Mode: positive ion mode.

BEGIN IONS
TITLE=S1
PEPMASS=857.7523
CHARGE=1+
313.255 5
527.537 17 C34H71O3+
545.554 12
573.576 5
575.552 31
601.537 100 C36H73O6+
602.221 5
603.577 14
839.829 33
END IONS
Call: Likely formula C55H100O6 ([M+H]+, ion C55H101O6+). This scan alone may not settle the call. Confidence 0.72. RT = 65.7 min

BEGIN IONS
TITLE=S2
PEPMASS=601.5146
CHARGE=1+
93.070 5 C7H9+
95.085 21 C7H11+
97.101 8 C7H13+
107.085 5 C8H11+
109.101 16 C8H13+
111.116 4 C8H15+
121.101 11 C9H13+
123.116 10 C9H15+
135.116 10 C10H15+
137.132 5 C10H17+
149.132 7 C11H17+
163.147 4 C12H19+
175.147 4 C13H19+
263.236 10 C18H31O+
265.251 5 C18H33O+
527.479 11 C36H63O2+ loss of C3H6O2
545.490 21 C36H65O3+ loss of C3H4O
601.516 100 C39H69O4+ (precursor)
END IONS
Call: Likely formula C39H70O5 ([M+H-H2O]+, ion C39H69O4+). Confidence 0.85. RT = 65.7 min

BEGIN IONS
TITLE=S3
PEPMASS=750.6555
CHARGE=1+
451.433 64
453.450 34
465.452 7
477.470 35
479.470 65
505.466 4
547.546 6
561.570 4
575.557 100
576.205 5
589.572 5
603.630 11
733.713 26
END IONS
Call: The ion is C46H88NO6+. This scan alone may not settle the call. RT = 65.8 min

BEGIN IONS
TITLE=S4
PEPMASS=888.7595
573.540 8 C35H73O5+
575.557 51
577.570 8
589.525 62
591.549 28
601.580 15 C40H75NO2+•
603.590 16
615.540 62
617.557 27
853.825 39
856.804 8
870.834 13
871.802 100
END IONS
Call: Best ion formula, uncertain: C53H103NNaO7+. This ion alone may not settle the call. Confidence 0.58. RT = 66.0 min

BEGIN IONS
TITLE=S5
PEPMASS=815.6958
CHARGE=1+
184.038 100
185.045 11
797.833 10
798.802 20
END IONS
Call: Best ion formula, uncertain: C47H96N2O6P+. RT = 66.4 min

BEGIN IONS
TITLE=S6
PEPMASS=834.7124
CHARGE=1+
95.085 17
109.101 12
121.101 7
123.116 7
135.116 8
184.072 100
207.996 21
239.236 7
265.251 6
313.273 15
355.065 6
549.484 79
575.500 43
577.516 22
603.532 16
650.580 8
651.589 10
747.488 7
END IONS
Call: Small ions: 135.116 C10H15+, 123.116 C9H15+, 121.101 C9H13+, 109.101 C8H13+, 95.085 C7H11+. No confident formula. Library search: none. RT = 66.5 min

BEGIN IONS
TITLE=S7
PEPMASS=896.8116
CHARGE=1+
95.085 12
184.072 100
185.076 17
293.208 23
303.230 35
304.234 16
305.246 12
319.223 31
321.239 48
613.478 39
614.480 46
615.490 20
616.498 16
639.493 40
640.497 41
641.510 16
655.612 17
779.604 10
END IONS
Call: Small ions: 95.085 C7H11+. No confident formula. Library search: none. RT = 66.8 min

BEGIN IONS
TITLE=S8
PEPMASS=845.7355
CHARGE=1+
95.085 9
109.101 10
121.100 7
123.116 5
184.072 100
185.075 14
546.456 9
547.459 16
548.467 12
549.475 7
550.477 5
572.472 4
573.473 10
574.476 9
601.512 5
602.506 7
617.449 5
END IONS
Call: Small ions: 121.100 C9H13+, 109.101 C8H13+, 95.085 C7H11+. No confident formula. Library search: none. RT = 67.0 min

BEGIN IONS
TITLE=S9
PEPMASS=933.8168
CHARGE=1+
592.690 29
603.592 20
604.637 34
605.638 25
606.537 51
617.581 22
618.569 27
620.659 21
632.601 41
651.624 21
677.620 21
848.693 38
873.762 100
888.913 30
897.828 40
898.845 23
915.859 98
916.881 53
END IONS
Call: Best ion formula, uncertain: C57H109N2O7+. This ion alone may not settle the call. RT = 67.0 min

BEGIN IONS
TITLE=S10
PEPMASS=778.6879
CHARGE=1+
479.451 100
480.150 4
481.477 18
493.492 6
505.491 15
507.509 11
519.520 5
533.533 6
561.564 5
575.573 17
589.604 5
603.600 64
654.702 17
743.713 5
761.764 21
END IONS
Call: The ion is C48H92NO6+. This scan alone may not settle the call. RT = 67.2 min

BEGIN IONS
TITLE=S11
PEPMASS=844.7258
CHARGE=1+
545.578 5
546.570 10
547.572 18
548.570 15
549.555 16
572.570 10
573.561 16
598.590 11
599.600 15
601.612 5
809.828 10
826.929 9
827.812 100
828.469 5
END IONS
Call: The ion is C53H96NO6+. The selected precursor is its M+2 isotope peak. RT = 67.2 min

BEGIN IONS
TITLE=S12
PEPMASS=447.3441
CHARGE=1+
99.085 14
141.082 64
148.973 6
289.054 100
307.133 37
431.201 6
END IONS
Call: Best ion formula, uncertain: C28H47O4+. Much of the strong signal is not assigned to this ion. RT = 67.3 min

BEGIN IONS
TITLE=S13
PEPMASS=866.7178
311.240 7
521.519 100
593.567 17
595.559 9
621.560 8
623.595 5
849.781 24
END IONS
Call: Best ion formula, uncertain: C55H96NO6+. RT = 67.3 min

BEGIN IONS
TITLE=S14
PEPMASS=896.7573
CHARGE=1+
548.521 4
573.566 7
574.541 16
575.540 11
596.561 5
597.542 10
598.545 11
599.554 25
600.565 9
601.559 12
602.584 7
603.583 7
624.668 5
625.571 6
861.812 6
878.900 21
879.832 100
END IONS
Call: Best ion formula, uncertain: C55H103NNaO6+. This ion alone may not settle the call. Much of the strong signal is not assigned to this ion. RT = 67.8 min

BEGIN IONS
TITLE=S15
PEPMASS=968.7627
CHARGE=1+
313.241 5
623.558 100 C39H75O5+
695.546 11 C44H73NO5+•
951.775 21
END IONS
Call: Best ion formula, uncertain: C63H102NO6+. Confidence 0.64. RT = 67.9 min

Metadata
Sample origin: Mus musculus
Instrument: LTQ Orbitrap Velos Pro
Study design: Lipidomics of mouse lung after infection with wild-type or mutant H7N9 influenza virus, compared with mock inoculation. Lungs were collected at 1, 2, 4 and 7 days after infection with about 5 biological replicates per group.
This injection: time: 2 days; material: lung; method: lipidomics LC-MS/MS positive mode, LTQ Orbitrap Velos Pro
Study: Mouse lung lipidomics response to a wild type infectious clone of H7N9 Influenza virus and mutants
